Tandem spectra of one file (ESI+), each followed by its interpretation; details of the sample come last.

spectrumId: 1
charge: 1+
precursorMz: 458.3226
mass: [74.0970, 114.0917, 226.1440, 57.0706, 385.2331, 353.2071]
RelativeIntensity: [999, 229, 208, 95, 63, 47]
label: ["C4H12N+", "C6H12NO+", "C12H20NO3+", "C4H9+", null, null]
Annotation: Likely formula C23H43N3O6 ([M+H]+, ion C23H44N3O6+). RT 4.3 min.

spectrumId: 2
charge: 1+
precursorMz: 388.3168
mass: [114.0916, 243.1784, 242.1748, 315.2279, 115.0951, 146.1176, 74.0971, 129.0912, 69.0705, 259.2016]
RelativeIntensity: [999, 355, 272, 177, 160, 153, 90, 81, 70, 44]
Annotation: Small ions: 146.1176 C7H16NO2+, 129.0912 C7H13O2+, 114.0916 C6H12NO+, 74.0971 C4H12N+, 69.0705 C5H9+. RT 4.8 min.

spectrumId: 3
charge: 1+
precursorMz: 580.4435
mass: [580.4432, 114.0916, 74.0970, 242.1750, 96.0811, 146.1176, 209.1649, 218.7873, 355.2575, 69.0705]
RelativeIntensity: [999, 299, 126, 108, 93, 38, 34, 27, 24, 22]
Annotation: Small ions: 146.1176 C7H16NO2+, 114.0916 C6H12NO+, 96.0811 C6H10N+, 74.0970 C4H12N+, 69.0705 C5H9+. RT 4.6 min.

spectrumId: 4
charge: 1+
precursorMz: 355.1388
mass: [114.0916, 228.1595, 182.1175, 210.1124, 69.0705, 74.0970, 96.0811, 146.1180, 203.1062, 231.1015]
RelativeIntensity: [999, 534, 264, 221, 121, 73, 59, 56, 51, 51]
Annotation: Tentative composition C17H23O8+. This scan alone may not settle the call. Much of the strong signal is not assigned to this ion. RT 4.6 min.

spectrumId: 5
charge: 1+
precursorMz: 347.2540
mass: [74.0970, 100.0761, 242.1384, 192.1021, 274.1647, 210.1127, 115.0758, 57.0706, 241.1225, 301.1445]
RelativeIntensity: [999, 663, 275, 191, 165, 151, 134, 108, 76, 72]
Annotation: Formula candidates: C17H35N2O5+ (score 0.24, explains 37%). Small ions: 115.0758 C6H11O2+, 100.0761 C5H10NO+, 74.0970 C4H12N+. RT 4.7 min.

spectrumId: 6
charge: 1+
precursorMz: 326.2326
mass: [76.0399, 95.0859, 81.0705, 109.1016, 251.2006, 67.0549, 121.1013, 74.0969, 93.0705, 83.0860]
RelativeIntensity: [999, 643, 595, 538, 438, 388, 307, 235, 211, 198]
label: ["C2H6NO2+", "C7H11+", "C6H9+", "C8H13+", "C16H27O2+ (C2H5NO2 lost)", "C5H7+", "C9H13+", "C4H12N+", "C7H9+", "C6H11+"]
Annotation: A weak lead: FA 16:2;O amide of glycine, C18H31NO4, [M+H]+. RT 4.8 min.

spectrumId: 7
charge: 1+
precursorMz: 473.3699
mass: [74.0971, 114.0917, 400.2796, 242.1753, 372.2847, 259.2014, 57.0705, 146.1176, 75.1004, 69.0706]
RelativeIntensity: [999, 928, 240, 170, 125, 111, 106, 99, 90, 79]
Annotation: Formula candidates: C24H49N4O5+ (score 0.11, explains 69%). Small ions: 146.1176 C7H16NO2+, 114.0917 C6H12NO+, 74.0971 C4H12N+, 69.0706 C5H9+, 57.0705 C4H9+. RT 4.7 min.

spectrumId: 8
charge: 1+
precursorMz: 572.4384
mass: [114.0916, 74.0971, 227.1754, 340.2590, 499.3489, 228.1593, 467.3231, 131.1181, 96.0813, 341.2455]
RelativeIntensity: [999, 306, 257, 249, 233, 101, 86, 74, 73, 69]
label: ["C6H12NO+", "C4H12N+", "C12H23N2O2+", null, null, "C12H22NO3+", null, "C6H15N2O+", "C6H10N+", "C18H33N2O4+"]
Annotation: Tentative composition C29H58N5O6+. Another ion of the same compound would help confirm this. RT 4.4 min.

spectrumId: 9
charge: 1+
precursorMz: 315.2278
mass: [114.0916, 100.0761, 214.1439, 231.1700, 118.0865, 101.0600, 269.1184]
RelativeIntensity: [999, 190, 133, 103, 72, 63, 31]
label: ["C6H12NO+", "C5H10NO+", "C11H20NO3+", null, "C5H12NO2+", "C5H9O2+", null]
Annotation: Likely formula C16H30N2O4 ([M+H]+, ion C16H31N2O4+). RT 4.5 min.

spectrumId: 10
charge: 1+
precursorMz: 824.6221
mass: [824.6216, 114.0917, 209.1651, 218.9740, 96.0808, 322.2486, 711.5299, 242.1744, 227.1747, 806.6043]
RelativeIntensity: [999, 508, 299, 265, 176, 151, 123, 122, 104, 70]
label: ["precursor", "C6H12NO+", "C12H21N2O+", null, "C6H10N+", "C16H30N6O+•", "C38H71N4O8+", null, null, null]
Annotation: Tentative composition C43H82N7O8+. RT 4.5 min.
Chance of each structure for C43H81N7O8 [M+H]+: COC(=O)CCCCCNC(=O)CCCCCNC(=O)CCCCCNC(=O)CCCCCNC(=O)CCCCCNC(=O)CCCCCNC(=O)CCCCCN (in silico): 0.10; other: 0.90

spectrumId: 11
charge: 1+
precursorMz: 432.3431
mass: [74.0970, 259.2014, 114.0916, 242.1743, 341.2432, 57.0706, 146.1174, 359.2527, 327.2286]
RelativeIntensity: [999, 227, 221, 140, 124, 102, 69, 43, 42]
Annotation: Formula candidates: C22H46N3O5+ (score 0.12, explains 42%). Small ions: 114.0916 C6H12NO+, 74.0970 C4H12N+. RT 4.3 min.

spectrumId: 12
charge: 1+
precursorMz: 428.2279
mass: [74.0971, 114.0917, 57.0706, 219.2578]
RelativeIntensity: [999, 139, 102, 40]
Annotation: Small ions: 114.0917 C6H12NO+, 74.0971 C4H12N+. RT 4.4 min.

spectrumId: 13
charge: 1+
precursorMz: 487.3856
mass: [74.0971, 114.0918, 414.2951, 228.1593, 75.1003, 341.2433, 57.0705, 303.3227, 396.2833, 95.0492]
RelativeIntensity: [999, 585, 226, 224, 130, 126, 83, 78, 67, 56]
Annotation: Formula candidates: C25H51N4O5+ (score 0.09, explains 47%). Small ions: 114.0918 C6H12NO+, 95.0492 C6H7O+, 74.0971 C4H12N+. RT 4.2 min.

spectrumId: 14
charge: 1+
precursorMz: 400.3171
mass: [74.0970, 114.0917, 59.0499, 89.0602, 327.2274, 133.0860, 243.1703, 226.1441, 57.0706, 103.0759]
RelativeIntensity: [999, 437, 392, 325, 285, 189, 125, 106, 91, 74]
label: ["C4H12N+", "C6H12NO+", "C3H7O+", null, null, null, "C12H23N2O3+", "C12H20NO3+", "C4H9+", "C5H11O2+"]
Annotation: Likely formula C21H41N3O4 ([M+H]+, ion C21H42N3O4+). This scan alone may not settle the call. RT 4.5 min.

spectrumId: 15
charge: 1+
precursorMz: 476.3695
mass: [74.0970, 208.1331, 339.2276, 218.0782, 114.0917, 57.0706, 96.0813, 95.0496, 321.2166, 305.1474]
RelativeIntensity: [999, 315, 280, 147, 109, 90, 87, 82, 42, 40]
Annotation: Small ions: 114.0917 C6H12NO+, 96.0813 C6H10N+, 95.0496 C6H7O+, 74.0970 C4H12N+. RT 4.7 min.

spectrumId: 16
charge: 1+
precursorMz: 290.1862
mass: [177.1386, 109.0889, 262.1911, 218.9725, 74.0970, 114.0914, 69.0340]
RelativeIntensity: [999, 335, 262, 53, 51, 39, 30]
label: ["C11H17N2+", null, null, null, "C4H12N+", null, null]
Annotation: Tentative composition C16H24N3O2+. RT 4.6 min.

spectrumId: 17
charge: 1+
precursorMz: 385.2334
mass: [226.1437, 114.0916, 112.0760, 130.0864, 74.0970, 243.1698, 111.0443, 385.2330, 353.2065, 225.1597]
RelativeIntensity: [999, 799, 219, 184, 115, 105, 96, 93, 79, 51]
label: ["C12H20NO3+", "C6H12NO+", "C6H10NO+", "C6H12NO2+", "C4H12N+", null, "C6H7O2+", "precursor", null, "C12H21N2O2+"]
Annotation: Tentative composition C19H33N2O6+. RT 4.2 min.

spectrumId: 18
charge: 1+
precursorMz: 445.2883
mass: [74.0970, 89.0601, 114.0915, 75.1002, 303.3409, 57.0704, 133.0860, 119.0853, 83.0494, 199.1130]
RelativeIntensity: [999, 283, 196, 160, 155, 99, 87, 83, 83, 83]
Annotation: Small ions: 133.0860 C6H13O3+, 114.0915 C6H12NO+, 89.0601 C4H9O2+, 83.0494 C5H7O+, 74.0970 C4H12N+, 57.0704 C4H9+. Possible markers: 89.0601 (polyethylene glycol unit). RT 4.7 min.

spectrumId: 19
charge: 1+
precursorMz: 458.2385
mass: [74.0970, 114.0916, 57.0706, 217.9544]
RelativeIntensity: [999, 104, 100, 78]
label: ["C4H12N+", "C6H12NO+", "C4H9+", null]
Annotation: Tentative composition C22H36NO9+. Another ion of the same compound would help confirm this. RT 4.6 min.

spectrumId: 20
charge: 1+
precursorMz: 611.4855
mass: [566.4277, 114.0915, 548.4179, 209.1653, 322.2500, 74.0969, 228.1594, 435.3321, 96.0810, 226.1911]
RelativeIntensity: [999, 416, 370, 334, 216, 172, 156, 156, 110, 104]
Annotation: Small ions: 114.0915 C6H12NO+, 96.0810 C6H10N+, 74.0969 C4H12N+. RT 4.3 min.

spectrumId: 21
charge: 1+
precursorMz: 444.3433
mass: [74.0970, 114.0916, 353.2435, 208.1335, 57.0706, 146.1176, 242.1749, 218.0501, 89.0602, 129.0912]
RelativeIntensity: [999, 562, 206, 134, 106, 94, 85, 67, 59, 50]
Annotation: Formula candidates: C23H46N3O5+ (score 0.35, explains 63%). Small ions: 146.1176 C7H16NO2+, 114.0916 C6H12NO+, 89.0602 C4H9O2+, 74.0970 C4H12N+. RT 4.8 min.

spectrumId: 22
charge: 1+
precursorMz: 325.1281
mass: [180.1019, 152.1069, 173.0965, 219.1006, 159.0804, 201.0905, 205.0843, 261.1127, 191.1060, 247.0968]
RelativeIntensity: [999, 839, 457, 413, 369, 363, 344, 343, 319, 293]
label: [null, null, "C12H13O+", null, "C11H11O+", null, null, "C15H17O4+ (CH2O2 + H2O lost)", null, "C14H15O4+ (C2H6O3 lost)"]
Annotation: Likely formula C16H20O7 ([M+H]+, ion C16H21O7+). RT 4.2 min.

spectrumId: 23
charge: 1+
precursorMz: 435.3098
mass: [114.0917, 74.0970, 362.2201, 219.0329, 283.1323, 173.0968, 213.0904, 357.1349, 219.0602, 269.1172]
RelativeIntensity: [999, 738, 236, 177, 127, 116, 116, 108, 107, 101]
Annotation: Small ions: 114.0917 C6H12NO+, 74.0970 C4H12N+. RT 4.4 min.

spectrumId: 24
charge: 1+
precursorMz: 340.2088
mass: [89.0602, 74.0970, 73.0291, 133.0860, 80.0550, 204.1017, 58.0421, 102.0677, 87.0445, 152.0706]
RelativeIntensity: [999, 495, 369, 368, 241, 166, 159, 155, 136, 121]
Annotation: Small ions: 133.0860 C6H13O3+, 89.0602 C4H9O2+, 87.0445 C4H7O2+, 74.0970 C4H12N+, 73.0291 C3H5O2+. Possible markers: 133.0860 (polyethylene glycol unit), 89.0602 (polyethylene glycol unit). RT 4.2 min.

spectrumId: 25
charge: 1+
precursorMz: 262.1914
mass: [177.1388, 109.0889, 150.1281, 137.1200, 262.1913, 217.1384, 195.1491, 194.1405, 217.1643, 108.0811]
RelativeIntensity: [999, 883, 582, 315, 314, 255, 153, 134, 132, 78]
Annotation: Formula candidates: C15H24N3O+ (score 0.57, explains 52%). If right, neutral C15H23N3O, [M+H]+. Under C15H24N3O+: fragment formulas: 195.1491 C11H19N2O+, 177.1388 C11H17N2+, 150.1281 C10H16N+, 108.0811 C7H10N+. RT 4.6 min.

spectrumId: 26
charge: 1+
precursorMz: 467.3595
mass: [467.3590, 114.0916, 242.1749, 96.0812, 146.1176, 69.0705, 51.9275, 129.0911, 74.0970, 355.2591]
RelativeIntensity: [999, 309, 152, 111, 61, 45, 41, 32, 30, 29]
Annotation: Formula candidates: C25H47N4O4+ (score 0.40, explains 78%). Small ions: 146.1176 C7H16NO2+, 129.0911 C7H13O2+, 114.0916 C6H12NO+, 96.0812 C6H10N+, 74.0970 C4H12N+, 69.0705 C5H9+. RT 4.2 min.

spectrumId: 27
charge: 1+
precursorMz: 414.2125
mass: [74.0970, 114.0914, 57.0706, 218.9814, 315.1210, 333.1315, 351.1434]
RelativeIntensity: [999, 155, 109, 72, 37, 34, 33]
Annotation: Formula candidates: C20H32NO8+ (score 0.39, explains 41%). Small ions: 114.0914 C6H12NO+, 74.0970 C4H12N+. RT 4.3 min.

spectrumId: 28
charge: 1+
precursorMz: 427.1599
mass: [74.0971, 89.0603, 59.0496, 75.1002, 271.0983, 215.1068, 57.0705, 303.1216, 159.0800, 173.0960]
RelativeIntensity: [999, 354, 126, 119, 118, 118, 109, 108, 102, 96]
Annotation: Tentative composition C20H27O10+. Another ion of the same compound would help confirm this. Much of the strong signal is not assigned to this ion. RT 4.8 min.

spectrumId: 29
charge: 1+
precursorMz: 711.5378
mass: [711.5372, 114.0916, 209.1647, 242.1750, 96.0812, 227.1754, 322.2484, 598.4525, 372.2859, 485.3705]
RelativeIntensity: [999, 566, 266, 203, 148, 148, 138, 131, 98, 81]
label: ["precursor", "C6H12NO+", "C12H21N2O+", "C13H24NO3+", "C6H10N+", "C12H23N2O2+", "C16H30N6O+•", null, "C19H38N3O4+", "C25H49N4O5+"]
Annotation: Likely formula C37H70N6O7 ([M+H]+, ion C37H71N6O7+). RT 4.3 min.
Chance of each structure for C37H70N6O7 [M+H]+: COC(=O)CCCCCNC(=O)CCCCCNC(=O)CCCCCNC(=O)CCCCCNC(=O)CCCCCNC(=O)CCCCCN (in silico): 0.17; other: 0.83

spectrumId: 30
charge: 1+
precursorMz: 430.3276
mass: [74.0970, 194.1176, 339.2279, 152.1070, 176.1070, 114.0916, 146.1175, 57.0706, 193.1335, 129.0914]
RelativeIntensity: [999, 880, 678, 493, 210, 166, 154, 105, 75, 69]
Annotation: Formula candidates: C22H44N3O5+ (score 0.18, explains 51%). Small ions: 152.1070 C9H14NO+, 129.0914 C7H13O2+, 114.0916 C6H12NO+, 74.0970 C4H12N+. RT 4.5 min.

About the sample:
Source given for the study: environmental samples
Acquired on: Q Exactive
Run details: setting: CTD cast seawater; method: LC-MS/MS positive mode, Q Exactive; material: seawater dissolved organic matter (PPL extract)
Title: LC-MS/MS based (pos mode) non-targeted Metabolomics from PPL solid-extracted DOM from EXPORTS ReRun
